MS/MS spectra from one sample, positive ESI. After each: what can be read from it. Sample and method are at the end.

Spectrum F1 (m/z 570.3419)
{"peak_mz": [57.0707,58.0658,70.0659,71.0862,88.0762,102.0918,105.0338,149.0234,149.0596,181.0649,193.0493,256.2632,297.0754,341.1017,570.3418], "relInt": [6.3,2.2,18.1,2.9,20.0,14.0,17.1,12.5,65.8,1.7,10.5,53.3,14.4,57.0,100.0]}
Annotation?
Ranked ion formulas (unconfirmed): C33H48NO7+ (score 0.75, explains 81%). Under C33H48NO7+: main product ions: 341.1017 C19H17O6+, 297.0754 C17H13O5+, 256.2632 C16H34NO+, 193.0493 C10H9O4+, 149.0596 C9H9O2+, 149.0234 C8H5O3+, 105.0338 C7H5O+, 102.0918 C5H12NO+, 88.0762 C4H10NO+, 71.0862 C5H11+, 70.0659 C4H8N+, 57.0707 C4H9+. Collision energy 27.5.

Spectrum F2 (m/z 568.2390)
{"peak_mz": [70.0659,85.0289,91.0549,107.0496,161.0599,167.0703,175.0753,179.0703,187.0753,191.0701,193.0860,205.0854,281.1169,309.1120,341.1382,353.1374,359.1485,371.1492], "relInt": [3.6,5.3,6.4,5.8,8.4,100.0,19.2,9.3,10.5,8.9,3.6,5.3,4.6,4.6,16.1,5.9,9.4,10.4], "assignment": ["","C4H5O2+","C7H7+","C7H7O+","C10H9O2+","C9H11O3+","C11H11O2+","C10H11O3+","C12H11O2+","C11H11O3+","","C12H13O3+","C18H17O3+","C19H17O4+","C20H21O5+","","C20H23O6+","C21H23O6+"]}
Annotation?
Tentatively COc1cc(C2Oc3c(OC)cc(C=CCO)cc3C2COC2OC(CO)C(O)C(O)C2O)cc(OC)c1O or a related isomer (C27H34O12, [M+NH4]+). Likely class: 2-arylbenzofuran flavonoids. (p = 0.51). Collision energy 27.5.

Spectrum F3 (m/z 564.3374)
{"peak_mz": [67.0550,69.0706,79.0549,81.0705,83.0862,91.0547,93.0703,95.0859,105.0701,109.0651,119.0856,147.1168,275.2003,293.2103,349.2368,367.2472,419.2427,437.2535], "relInt": [35.0,20.0,33.2,89.0,18.6,26.1,31.8,24.4,38.6,38.7,26.6,20.6,100.0,23.9,64.6,47.3,37.6,21.6], "assignment": ["C5H7+","C5H9+","C6H7+","C6H9+","C6H11+","C7H7+","C7H9+","C7H11+","C8H9+","C7H9O+","C9H11+","C11H15+","C18H27O2+","","","","C24H35O6+","C24H37O7+"]}
Identity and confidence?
Tentatively the lipid MGMG 18:3;O2 (C27H46O11, [M+NH4]+). (p = 0.50). Collision energy 27.5.

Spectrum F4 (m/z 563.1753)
{"peak_mz": [70.0656,91.0548,103.0543,131.0492,139.0390,150.0309,153.0182,167.0337,170.0215,181.0128,196.0366,211.0599,315.1223], "relInt": [2.3,2.1,3.3,12.4,7.5,4.6,12.1,5.9,2.1,5.0,20.7,100.0,78.6], "assignment": ["","","","C9H7O+","C7H7O3+","","C7H5O4+","C8H7O4+","","C8H5O5+","C9H8O5+•","C10H11O5+","C18H19O5+"]}
Which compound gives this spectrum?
Ion formula probably C27H31O13+. (p = 0.82). Collision energy 27.5.

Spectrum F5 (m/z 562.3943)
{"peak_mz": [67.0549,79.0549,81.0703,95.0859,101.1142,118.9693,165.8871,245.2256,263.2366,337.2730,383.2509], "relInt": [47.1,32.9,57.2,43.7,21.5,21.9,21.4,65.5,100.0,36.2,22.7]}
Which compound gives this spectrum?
Small ions: 95.0859 C7H11+, 81.0703 C6H9+. Collision energy 27.5.

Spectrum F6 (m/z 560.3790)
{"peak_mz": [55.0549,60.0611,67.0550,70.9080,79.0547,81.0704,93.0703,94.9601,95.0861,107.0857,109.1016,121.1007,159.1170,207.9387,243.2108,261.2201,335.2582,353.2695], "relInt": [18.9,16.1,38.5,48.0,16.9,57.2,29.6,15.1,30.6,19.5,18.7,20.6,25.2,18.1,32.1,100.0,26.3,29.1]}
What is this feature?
Small ions: 159.1170 C12H15+, 109.1016 C8H13+, 107.0857 C8H11+, 95.0861 C7H11+, 93.0703 C7H9+, 81.0704 C6H9+, 79.0547 C6H7+. Collision energy 27.5.

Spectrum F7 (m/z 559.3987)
{"peak_mz": [55.0549,67.0550,69.0706,79.0548,81.0705,91.0548,93.0704,95.0861,105.0702,107.0857,119.0858,131.0858,147.1165,171.1170,207.1379,281.1752,335.2586,541.3907], "relInt": [24.3,100.0,31.9,98.2,84.0,83.9,88.8,54.8,49.0,31.4,39.0,25.6,31.6,34.1,27.4,51.1,44.8,75.3], "assignment": ["C4H7+","C5H7+","C5H9+","C6H7+","C6H9+","C7H7+","C7H9+","C7H11+","C8H9+","C8H11+","C9H11+","C10H11+","C11H15+","C13H15+","C13H19O2+","C16H25O4+","C21H35O3+","C34H53O5+ loss of H2O"]}
Which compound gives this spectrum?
Ion formula probably C34H55O6+. (p = 0.81). Collision energy 27.5.

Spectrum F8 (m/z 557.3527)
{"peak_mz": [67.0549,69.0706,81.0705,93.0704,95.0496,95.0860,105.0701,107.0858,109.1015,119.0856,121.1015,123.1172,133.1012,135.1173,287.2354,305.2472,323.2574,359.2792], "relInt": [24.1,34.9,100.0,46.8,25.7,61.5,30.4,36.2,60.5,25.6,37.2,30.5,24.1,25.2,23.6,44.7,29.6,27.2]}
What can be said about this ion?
Small ions: 135.1173 C10H15+, 133.1012 C10H13+, 123.1172 C9H15+, 121.1015 C9H13+, 119.0856 C9H11+, 109.1015 C8H13+, 107.0858 C8H11+, 105.0701 C8H9+, 95.0860 C7H11+, 95.0496 C6H7O+, 93.0704 C7H9+. Collision energy 27.5.

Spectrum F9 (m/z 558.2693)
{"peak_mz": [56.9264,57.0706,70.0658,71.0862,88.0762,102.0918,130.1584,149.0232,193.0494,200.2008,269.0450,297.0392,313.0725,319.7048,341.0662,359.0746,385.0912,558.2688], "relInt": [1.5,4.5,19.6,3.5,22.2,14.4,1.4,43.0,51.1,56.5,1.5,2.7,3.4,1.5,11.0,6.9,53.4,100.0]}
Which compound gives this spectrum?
Ranked ion formulas (unconfirmed): C30H40NO9+ (score 0.79, explains 72%). Under C30H40NO9+: fragments: 385.0912 C20H17O8+, 341.0662 C18H13O7+, 297.0392 C16H9O6+, 200.2008 C12H26NO+, 193.0494 C10H9O4+, 149.0232 C8H5O3+, 71.0862 C5H11+, 57.0706 C4H9+. Collision energy 27.5.

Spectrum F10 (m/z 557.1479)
{"peak_mz": [85.0290,86.9934,105.0039,105.0339,123.0142,161.0297,199.0450,219.0637,223.0455,237.0612,289.0568,307.0656,325.0773,349.0764,381.1151,395.0935,423.1254,557.1472], "relInt": [0.8,0.8,1.1,6.3,1.1,0.9,2.1,0.9,1.6,1.1,1.2,7.9,1.3,7.8,11.1,3.7,2.0,100.0], "assignment": ["C4H5O2+","","","C7H5O+","","","C5H11O8+","C10H12NaO4+","C7H11O8+","C8H13O8+","C11H13O9+","C11H15O10+","C11H17O11+","C13H17O11+","C16H22NaO9+","","C18H24NaO10+","C22H30NaO15+ precursor"]}
Annotation?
Ion formula probably C22H30NaO15+. (p = 0.80). Collision energy 27.5.

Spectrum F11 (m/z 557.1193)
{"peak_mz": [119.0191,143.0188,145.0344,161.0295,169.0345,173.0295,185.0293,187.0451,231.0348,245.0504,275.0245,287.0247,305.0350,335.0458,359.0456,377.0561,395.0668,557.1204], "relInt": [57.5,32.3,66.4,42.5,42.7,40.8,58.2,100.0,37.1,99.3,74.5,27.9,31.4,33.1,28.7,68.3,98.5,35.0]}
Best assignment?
Precursor loses C6H10O5 to 395.0668, C6H12O6 to 377.0561. Collision energy 27.5.

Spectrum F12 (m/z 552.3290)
{"peak_mz": [60.0816,71.0735,86.0969,98.9845,104.1071,124.9999,184.0732,552.3305], "relInt": [5.4,2.6,29.6,2.5,3.9,18.3,100.0,4.8], "assignment": ["C3H10N+","","C5H12N+","","","C2H6O4P+","C5H15NO4P+","C26H51NO9P+ precursor"]}
What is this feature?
Tentatively the lipid PC 18:1;O (C26H50NO9P, [M+H]+). (p = 0.74). Collision energy 27.5.

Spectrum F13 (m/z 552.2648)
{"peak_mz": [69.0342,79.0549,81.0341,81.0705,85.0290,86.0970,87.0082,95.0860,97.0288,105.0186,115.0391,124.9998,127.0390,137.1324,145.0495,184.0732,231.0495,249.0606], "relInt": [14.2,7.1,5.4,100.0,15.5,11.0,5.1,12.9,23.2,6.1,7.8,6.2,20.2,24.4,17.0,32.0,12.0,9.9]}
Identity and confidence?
Small ions: 137.1324 C10H17+, 127.0390 C6H7O3+, 115.0391 C5H7O3+, 105.0186 C3H5O4+, 97.0288 C5H5O2+, 95.0860 C7H11+, 87.0082 C3H3O3+, 86.0970 C5H12N+, 85.0290 C4H5O2+, 81.0705 C6H9+. Collision energy 27.5.

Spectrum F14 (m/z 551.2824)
{"peak_mz": [225.1228,243.7351,333.1905,389.2310,437.5034,551.2823], "relInt": [0.5,0.7,1.1,1.4,0.6,100.0], "assignment": ["","","C16H29O7+","C21H34NaO5+","","C27H44NaO10+ precursor"]}
Identity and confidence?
Ion formula probably C27H44NaO10+. (p = 0.78). Collision energy 27.5.

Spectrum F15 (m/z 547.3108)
{"peak_mz": [55.0551,67.0550,79.0549,81.0705,83.0497,83.0861,91.0546,93.0702,95.0496,105.0701,107.0857,111.0442,121.1014,149.0961,223.1331,275.2007,293.2112,367.2480], "relInt": [37.6,21.7,20.7,29.3,16.3,18.6,17.7,21.0,60.8,16.5,27.3,16.6,19.4,25.3,38.5,55.1,32.7,100.0], "assignment": ["C4H7+","C5H7+","C6H7+","C6H9+","C5H7O+","C6H11+","C7H7+","C7H9+","C6H7O+","C8H9+","C8H11+","C6H7O2+","C9H13+","C10H13O+","C13H19O3+","C18H27O2+","C18H29O3+","C21H35O5+"]}
What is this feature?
C27H47O11+; most likely C27H46O11 as [M+H]+. No structure assigned. (p = 0.85). Collision energy 27.5.

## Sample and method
Source given for the study: Opuntia dillenii
Instrument: Q Exactive
Data set: Reference metabolome of Opuntia dillenii, several tissues, redundant spectra removed
